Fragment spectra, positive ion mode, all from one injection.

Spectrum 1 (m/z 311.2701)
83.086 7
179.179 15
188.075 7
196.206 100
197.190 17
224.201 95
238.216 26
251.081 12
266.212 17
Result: Losses from the precursor: C2H7N to 266.212. Formula candidates: C18H35N2O2+ 0.69. Top candidate: [M+H]+ of C18H34N2O2. If C18H35N2O2+: main product ions: 266.212 C16H28NO2+, 238.216 C15H28NO+, 224.201 C14H26NO+, 197.190 C13H25O+, 196.206 C13H26N+, 179.179 C13H23+, 83.086 C6H11+. Retention time: 3572 s.

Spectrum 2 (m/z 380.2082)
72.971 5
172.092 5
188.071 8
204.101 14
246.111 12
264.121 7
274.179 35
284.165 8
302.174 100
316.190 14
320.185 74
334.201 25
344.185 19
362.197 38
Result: Likely formula C20H29NO6 ([M+H]+, ion C20H30NO6+). Estimated probability 0.97. Retention time: 3573 s.
Peak formulas, by exact mass: 188.071 C11H10NO2+ loss of C9H20O4; 204.101 C12H14NO2+ loss of C8H16O4; 284.165 C18H22NO2+ loss of C2H8O4; 316.190 C19H26NO3+ loss of CH2O2 + H2O; 320.185 C18H26NO4+ loss of C2H4O2; 334.201 C19H28NO4+ loss of CH2O2; 344.185 C20H26NO4+ loss of 2 H2O; 362.197 C20H28NO5+ loss of H2O

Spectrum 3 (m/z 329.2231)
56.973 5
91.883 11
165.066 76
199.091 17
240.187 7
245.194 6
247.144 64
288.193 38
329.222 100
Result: Ion formula probably C20H29N2O2+. Estimated probability 0.71. Retention time: 3576 s.
Peak formulas, by exact mass: 165.066 C8H9N2O2+ loss of C12H20; 247.144 C14H19N2O2+ loss of C6H10; 329.222 C20H29N2O2+ (precursor)

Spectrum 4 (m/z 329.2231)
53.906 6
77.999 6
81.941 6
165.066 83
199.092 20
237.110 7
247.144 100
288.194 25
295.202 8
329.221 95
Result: Likely formula C20H28N2O2 ([M+H]+, ion C20H29N2O2+). Estimated probability 0.71. Retention time: 3578 s.
Peak formulas, by exact mass: 77.999 C4NO+; 165.066 C8H9N2O2+ loss of C12H20; 247.144 C14H19N2O2+ loss of C6H10; 329.221 C20H29N2O2+ (precursor)
Candidates for C20H28N2O2 [M+H]+, with the chance of each: 1-N,4-N-dicyclohexylbenzene-1,4-dicarboxamide, O=C(NC1CCCCC1)c1ccc(C(=O)NC2CCCCC2)cc1, p=13%; 4-N,4-N-dicyclohexylbenzene-1,4-dicarboxamide, NC(=O)c1ccc(C(=O)N(C2CCCCC2)C2CCCCC2)cc1, p=10%; 1-N,3-N-dicyclohexylbenzene-1,3-dicarboxamide, O=C(NC1CCCCC1)c1cccc(C(=O)NC2CCCCC2)c1, p=4%; other, p=73%

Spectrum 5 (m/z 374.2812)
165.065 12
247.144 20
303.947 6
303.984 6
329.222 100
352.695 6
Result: Likely formula C22H35N3O2 ([M+H]+, ion C22H36N3O2+). Estimated probability 0.85. Retention time: 3578 s.
Peak formulas, by exact mass: 165.065 C8H9N2O2+; 247.144 C14H19N2O2+ loss of C8H17N; 329.222 C20H29N2O2+ loss of C2H7N

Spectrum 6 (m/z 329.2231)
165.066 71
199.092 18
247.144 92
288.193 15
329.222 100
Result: Likely formula C20H28N2O2 ([M+H]+, ion C20H29N2O2+). Estimated probability 0.71. Retention time: 3579 s.
Peak formulas, by exact mass: 165.066 C8H9N2O2+ loss of C12H20; 247.144 C14H19N2O2+ loss of C6H10; 329.222 C20H29N2O2+ (precursor)
Candidates for C20H28N2O2 [M+H]+, with the chance of each: 1-N,4-N-dicyclohexylbenzene-1,4-dicarboxamide, O=C(NC1CCCCC1)c1ccc(C(=O)NC2CCCCC2)cc1, p=13%; 4-N,4-N-dicyclohexylbenzene-1,4-dicarboxamide, NC(=O)c1ccc(C(=O)N(C2CCCCC2)C2CCCCC2)cc1, p=10%; 1-N,3-N-dicyclohexylbenzene-1,3-dicarboxamide, O=C(NC1CCCCC1)c1cccc(C(=O)NC2CCCCC2)c1, p=4%; other, p=73%

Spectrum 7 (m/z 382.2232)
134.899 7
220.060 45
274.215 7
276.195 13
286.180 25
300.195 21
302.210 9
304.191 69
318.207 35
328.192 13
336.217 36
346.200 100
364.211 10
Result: Likely formula C20H31NO6 ([M+H]+, ion C20H32NO6+). Retention time: 3580 s.

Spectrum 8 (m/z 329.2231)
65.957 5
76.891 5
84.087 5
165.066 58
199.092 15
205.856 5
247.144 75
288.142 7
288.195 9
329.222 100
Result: Likely formula C20H28N2O2 ([M+H]+, ion C20H29N2O2+). Estimated probability 0.70. Retention time: 3582 s.
Peak formulas, by exact mass: 165.066 C8H9N2O2+ loss of C12H20; 247.144 C14H19N2O2+ loss of C6H10; 329.222 C20H29N2O2+ (precursor)
Candidates for C20H28N2O2 [M+H]+, with the chance of each: 1-N,4-N-dicyclohexylbenzene-1,4-dicarboxamide, O=C(NC1CCCCC1)c1ccc(C(=O)NC2CCCCC2)cc1, p=13%; 4-N,4-N-dicyclohexylbenzene-1,4-dicarboxamide, NC(=O)c1ccc(C(=O)N(C2CCCCC2)C2CCCCC2)cc1, p=10%; 1-N,3-N-dicyclohexylbenzene-1,3-dicarboxamide, O=C(NC1CCCCC1)c1cccc(C(=O)NC2CCCCC2)c1, p=4%; other, p=73%

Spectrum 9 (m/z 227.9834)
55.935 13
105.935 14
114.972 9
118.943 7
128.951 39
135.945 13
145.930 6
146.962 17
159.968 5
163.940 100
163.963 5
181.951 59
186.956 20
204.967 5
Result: Likely inorganic or metal-containing ion. Estimated probability 0.80. Retention time: 3586 s.

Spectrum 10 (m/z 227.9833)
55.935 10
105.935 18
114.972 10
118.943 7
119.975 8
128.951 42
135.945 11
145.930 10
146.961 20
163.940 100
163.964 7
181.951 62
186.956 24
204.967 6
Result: Likely inorganic or metal-containing ion. Estimated probability 0.80. Retention time: 3587 s.

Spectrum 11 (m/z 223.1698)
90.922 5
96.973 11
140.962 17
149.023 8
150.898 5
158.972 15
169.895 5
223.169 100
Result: The ion is C14H23O2+. This scan alone may not settle the call. Retention time: 3587 s.

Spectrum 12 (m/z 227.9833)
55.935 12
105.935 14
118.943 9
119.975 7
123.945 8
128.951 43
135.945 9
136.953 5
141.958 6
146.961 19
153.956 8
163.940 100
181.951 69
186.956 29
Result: Likely inorganic or metal-containing ion. Estimated probability 0.80. Retention time: 3589 s.

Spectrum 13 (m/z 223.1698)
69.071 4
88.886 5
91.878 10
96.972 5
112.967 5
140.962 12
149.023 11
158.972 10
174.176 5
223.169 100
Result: Ion formula probably C14H23O2+. This scan alone may not settle the call. Retention time: 3589 s.

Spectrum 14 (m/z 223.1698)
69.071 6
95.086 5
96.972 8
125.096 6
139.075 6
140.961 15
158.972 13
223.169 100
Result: The ion is C14H23O2+. This scan alone may not settle the call. Retention time: 3590 s.

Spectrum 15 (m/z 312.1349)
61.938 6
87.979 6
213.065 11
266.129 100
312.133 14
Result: Likely formula C17H17N3O3 ([M+H]+, ion C17H18N3O3+). Estimated probability 0.86. Retention time: 3590 s.
Peak formulas, by exact mass: 213.065 C12H9N2O2+ loss of C5H9NO; 266.129 C16H16N3O+ loss of CH2O2; 312.133 C17H18N3O3+ (precursor)

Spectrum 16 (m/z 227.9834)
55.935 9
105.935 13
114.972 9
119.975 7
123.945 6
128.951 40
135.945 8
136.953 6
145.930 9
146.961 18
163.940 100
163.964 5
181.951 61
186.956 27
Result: Likely inorganic or metal-containing ion. Estimated probability 0.80. Retention time: 3592 s.

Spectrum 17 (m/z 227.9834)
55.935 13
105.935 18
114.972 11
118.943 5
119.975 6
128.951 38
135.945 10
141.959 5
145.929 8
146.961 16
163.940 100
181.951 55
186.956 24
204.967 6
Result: Likely inorganic or metal-containing ion. Estimated probability 0.80. Retention time: 3593 s.

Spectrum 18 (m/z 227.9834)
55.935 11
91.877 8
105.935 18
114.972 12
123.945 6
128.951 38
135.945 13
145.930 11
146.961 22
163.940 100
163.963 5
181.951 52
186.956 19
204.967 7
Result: Likely inorganic or metal-containing ion. Estimated probability 0.80. Retention time: 3595 s.

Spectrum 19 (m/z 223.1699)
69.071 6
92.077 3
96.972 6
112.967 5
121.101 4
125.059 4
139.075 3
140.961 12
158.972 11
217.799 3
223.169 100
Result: The ion is C14H23O2+. This scan alone may not settle the call. Retention time: 3596 s.

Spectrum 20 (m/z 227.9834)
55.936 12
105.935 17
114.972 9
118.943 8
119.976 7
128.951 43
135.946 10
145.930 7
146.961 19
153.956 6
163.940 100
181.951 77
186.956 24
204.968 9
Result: Likely inorganic or metal-containing ion. Estimated probability 0.80. Retention time: 3596 s.

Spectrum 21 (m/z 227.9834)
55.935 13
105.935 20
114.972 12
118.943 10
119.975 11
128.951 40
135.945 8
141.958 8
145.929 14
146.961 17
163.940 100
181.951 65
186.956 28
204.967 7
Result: Likely inorganic or metal-containing ion. Estimated probability 0.80. Retention time: 3598 s.

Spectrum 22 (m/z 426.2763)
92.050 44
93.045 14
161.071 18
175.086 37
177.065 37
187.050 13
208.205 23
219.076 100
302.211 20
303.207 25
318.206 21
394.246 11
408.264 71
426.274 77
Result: Ion formula probably C25H36N3O3+. Another ion of the same compound would help confirm this. Estimated probability 0.60. Retention time: 3599 s.
Peak formulas, by exact mass: 92.050 C6H6N+; 93.045 C5H5N2+; 161.071 C9H9N2O+; 175.086 C10H11N2O+; 177.065 C9H9N2O2+; 187.050 C10H7N2O2+; 208.205 C14H26N+; 219.076 C11H11N2O3+; 303.207 C18H27N2O2+ loss of C7H9NO; 408.264 C25H34N3O2+ loss of H2O; 426.274 C25H36N3O3+ (precursor)

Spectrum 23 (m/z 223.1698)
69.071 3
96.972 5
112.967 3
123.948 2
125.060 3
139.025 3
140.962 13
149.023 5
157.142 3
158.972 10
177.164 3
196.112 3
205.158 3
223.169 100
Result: The ion is C14H23O2+. This scan alone may not settle the call. Retention time: 3599 s.

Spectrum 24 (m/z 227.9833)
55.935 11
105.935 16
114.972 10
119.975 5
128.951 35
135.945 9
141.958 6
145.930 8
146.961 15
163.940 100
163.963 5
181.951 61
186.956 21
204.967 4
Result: Likely inorganic or metal-containing ion. Estimated probability 0.80. Retention time: 3599 s.

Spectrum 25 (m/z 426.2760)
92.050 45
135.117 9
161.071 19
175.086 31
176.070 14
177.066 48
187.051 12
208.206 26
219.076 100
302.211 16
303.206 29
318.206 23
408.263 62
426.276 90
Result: Ion formula probably C25H36N3O3+. Another ion of the same compound would help confirm this. Estimated probability 0.72. Retention time: 3600 s.
Peak formulas, by exact mass: 92.050 C6H6N+; 135.117 C10H15+; 161.071 C9H9N2O+; 175.086 C10H11N2O+; 176.070 C10H10NO2+; 177.066 C9H9N2O2+; 187.051 C10H7N2O2+; 208.206 C14H26N+; 219.076 C11H11N2O3+; 302.211 C19H28NO2+ loss of C6H8N2O; 303.206 C18H27N2O2+ loss of C7H9NO; 318.206 C19H28NO3+ loss of C6H8N2; 426.276 C25H36N3O3+ (precursor)

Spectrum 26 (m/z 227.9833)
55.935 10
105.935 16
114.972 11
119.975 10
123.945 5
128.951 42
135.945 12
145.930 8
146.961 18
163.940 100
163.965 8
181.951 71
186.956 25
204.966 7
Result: Likely inorganic or metal-containing ion. Estimated probability 0.80. Retention time: 3601 s.

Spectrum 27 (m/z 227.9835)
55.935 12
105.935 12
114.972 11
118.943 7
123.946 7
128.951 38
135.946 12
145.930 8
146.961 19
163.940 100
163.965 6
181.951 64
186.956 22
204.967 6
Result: Likely inorganic or metal-containing ion. Estimated probability 0.80. Retention time: 3602 s.

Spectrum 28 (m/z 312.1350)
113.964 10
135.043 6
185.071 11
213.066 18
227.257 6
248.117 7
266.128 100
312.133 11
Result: Likely formula C17H17N3O3 ([M+H]+, ion C17H18N3O3+). Retention time: 3604 s.

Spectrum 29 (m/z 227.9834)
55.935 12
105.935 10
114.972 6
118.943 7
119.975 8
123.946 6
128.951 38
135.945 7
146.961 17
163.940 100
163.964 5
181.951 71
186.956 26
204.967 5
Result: Likely inorganic or metal-containing ion. Estimated probability 0.80. Retention time: 3604 s.

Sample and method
Organism or sample type: Streptomyces coelicolor
Instrument: Diones UltiMate 3000
Preparation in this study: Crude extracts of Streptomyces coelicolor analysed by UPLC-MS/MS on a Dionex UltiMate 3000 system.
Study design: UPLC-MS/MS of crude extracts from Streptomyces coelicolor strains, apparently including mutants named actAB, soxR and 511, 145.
Project: Streptomyces data August 2019
Repository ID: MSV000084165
